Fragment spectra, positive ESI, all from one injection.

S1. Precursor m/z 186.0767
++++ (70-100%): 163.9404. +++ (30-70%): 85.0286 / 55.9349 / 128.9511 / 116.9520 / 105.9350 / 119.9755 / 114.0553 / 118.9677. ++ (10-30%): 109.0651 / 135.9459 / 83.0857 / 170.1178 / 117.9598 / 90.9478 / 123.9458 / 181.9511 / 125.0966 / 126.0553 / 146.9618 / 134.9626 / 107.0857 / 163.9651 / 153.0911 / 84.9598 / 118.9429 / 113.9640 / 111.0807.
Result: Reads as inorganic or metal-containing ion. A better scan would help confirm this. RT 149 s.

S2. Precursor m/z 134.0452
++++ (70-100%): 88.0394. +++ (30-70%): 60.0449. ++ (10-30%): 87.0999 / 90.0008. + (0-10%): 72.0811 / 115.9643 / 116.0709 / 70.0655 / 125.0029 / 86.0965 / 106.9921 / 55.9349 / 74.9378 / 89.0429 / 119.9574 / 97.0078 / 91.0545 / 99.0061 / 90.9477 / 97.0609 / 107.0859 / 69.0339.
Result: [M+H]+ of C4H7NO4, probably Iminodiacetic acid, O=C(O)CNCC(=O)O. RT 149 s.
Candidates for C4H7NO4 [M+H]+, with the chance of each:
  Iminodiacetic acid, O=C(O)CNCC(=O)O (0.81)
  none of these (0.19)
Annotated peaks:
  60.0449 = C2H6NO+ (loss of C2H2O3)
  88.0394 = C3H6NO2+ (loss of CH2O2)

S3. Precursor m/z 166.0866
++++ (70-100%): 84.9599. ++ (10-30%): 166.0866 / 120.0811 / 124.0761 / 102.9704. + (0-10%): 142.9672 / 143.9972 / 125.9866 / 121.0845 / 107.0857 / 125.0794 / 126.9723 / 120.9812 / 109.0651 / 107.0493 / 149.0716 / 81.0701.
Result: Composition C9H12NO2+; not identified further. Some main peaks are unassigned, so the spectrum may be mixed. RT 150 s.

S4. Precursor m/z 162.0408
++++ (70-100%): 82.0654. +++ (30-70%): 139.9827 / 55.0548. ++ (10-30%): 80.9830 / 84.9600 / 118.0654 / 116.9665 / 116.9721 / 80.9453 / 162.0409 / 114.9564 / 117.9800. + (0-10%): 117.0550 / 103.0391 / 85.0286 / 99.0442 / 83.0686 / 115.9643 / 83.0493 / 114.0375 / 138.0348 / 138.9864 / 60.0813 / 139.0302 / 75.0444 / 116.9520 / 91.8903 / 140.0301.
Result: Likely formula C6H11NS2 ([M+H]+, ion C6H12NS2+). Likely class: Isothiocyanates. RT 150 s.
Candidates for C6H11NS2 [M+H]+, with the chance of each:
  Erucin, CSCCCCN=C=S (0.47)
  1-isocyano-2-methyl-1-(methyldisulfanyl)propane, [C-]#[N+]C(SSC)C(C)C (0.04)
  none of these (0.49)
Annotated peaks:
  55.0548 = C4H7+
  60.0813 = C3H10N+
  80.9830 = CH5S2+ (loss of C5H7N)
  82.0654 = C5H8N+ (loss of CH4S2)
  114.0375 = C5H8NS+ (loss of CH4S)
  162.0409 = precursor

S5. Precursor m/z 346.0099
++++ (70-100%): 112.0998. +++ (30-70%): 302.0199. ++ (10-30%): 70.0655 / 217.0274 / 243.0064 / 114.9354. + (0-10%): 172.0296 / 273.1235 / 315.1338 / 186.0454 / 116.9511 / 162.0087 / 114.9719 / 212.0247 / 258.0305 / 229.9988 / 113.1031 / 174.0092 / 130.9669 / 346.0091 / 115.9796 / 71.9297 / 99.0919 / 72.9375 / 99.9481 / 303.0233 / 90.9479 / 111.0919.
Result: Probably not a sample metabolite as such: iron adduct ion, FeC10H14N2O8+. A better scan would help confirm this. RT 151 s.

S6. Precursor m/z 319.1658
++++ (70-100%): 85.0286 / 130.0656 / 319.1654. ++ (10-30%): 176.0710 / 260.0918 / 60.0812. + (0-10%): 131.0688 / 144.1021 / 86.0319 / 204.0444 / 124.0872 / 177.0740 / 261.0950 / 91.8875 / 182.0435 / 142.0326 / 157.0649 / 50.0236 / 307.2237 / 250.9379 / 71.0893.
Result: Tentatively C[N+](C)(C)CC(CC(=O)[O-])OC(=O)Cc1c[nH]c2ccccc12 (C17H22N2O4, [M+H]+). Likely class: Indoles and derivatives. RT 153 s.
Candidates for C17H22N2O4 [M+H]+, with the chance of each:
  C[N+](C)(C)CC(CC(=O)[O-])OC(=O)Cc1c[nH]c2ccccc12 (0.62)
  none of these (0.38)
Annotated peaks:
  60.0812 = C3H10N+
  85.0286 = C4H5O2+
  130.0656 = C9H8N+
  144.1021 = C7H14NO2+
  176.0710 = C10H10NO2+
  260.0918 = C14H14NO4+ (loss of C3H9N)
  319.1654 = precursor

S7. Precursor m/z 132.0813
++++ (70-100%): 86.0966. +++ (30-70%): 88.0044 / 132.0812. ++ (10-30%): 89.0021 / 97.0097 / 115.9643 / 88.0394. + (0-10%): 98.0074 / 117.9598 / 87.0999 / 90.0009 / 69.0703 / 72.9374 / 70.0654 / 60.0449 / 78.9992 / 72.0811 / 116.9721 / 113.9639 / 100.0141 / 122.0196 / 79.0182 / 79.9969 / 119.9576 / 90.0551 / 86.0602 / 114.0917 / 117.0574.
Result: Ion formula probably C9H10N+. The call may need more than this one scan. Some main peaks are unassigned, so the spectrum may be mixed. RT 154 s.

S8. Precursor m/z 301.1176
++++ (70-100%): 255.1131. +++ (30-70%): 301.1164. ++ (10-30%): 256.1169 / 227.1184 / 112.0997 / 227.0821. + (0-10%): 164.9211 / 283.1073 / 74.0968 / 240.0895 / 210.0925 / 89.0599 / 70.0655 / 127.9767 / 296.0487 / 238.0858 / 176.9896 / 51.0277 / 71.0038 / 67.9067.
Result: Ion formula probably C16H17N2O4+. RT 155 s.
Annotated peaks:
  70.0655 = C4H8N+
  210.0925 = C14H12NO+ (loss of C2H5NO3)
  227.0821 = C13H11N2O2+ (loss of C3H6O2)
  227.1184 = C14H15N2O+ (loss of C2H2O3)
  238.0858 = C15H12NO2+ (loss of CH5NO2)
  255.1131 = C15H15N2O2+ (loss of CH2O2)
  301.1164 = precursor

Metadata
Source: Homo sapiens
Acquired on: Q Exactive
Study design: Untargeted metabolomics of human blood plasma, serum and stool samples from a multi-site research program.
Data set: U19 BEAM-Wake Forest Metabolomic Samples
Keywords: Serum, Plasma, Fecal
